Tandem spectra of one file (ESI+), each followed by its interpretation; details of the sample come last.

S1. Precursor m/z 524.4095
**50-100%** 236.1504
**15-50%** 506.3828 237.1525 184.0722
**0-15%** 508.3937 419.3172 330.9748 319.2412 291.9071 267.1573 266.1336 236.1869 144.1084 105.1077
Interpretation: Ion formula probably C27H59NO6P+. Retention 6.5 min.

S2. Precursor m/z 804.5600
**50-100%** 184.0719 [C5H15NO4P+]
**15-50%** 397.1626 331.2141 322.1783 211.0955 [C11H15O4+] 185.0772
**0-15%** 786.5797 603.7826 445.2754 438.8271 429.3045 429.1505 415.2920 235.0568
Interpretation: Ion formula probably C46H79NO8P+. Retention 8.3 min.

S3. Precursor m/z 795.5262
**50-100%** 184.0730 [C5H15NO4P+]
**15-50%** 493.2779
**0-15%** 551.3610 521.8723 329.0481 295.1559 244.9751 199.1481 [C15H19+] 187.1483 [C14H19+] 157.0986 [C7H13N2O2+] 133.1008 [C10H13+] 132.9873 [C2HN2O5+] 130.1225 [C7H16NO+] 104.1063 [C5H14NO+]
Interpretation: Ion formula probably C43H76N2O9P+. Retention 8.5 min.

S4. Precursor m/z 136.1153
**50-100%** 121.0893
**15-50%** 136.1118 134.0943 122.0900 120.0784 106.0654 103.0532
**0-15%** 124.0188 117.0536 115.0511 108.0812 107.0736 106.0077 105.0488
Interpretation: Ion formula C9H14N+; adduct and structure open. Retention 13.3 min.

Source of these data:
Sample origin: Acropora yongei
Instrument: maXis
Study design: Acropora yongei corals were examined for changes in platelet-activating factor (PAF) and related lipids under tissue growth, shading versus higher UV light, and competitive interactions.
Method: C18 UPLC, positive ESI, maXis Q-TOF
Extract: 70% methanol
Material: coral tissue extract
Title: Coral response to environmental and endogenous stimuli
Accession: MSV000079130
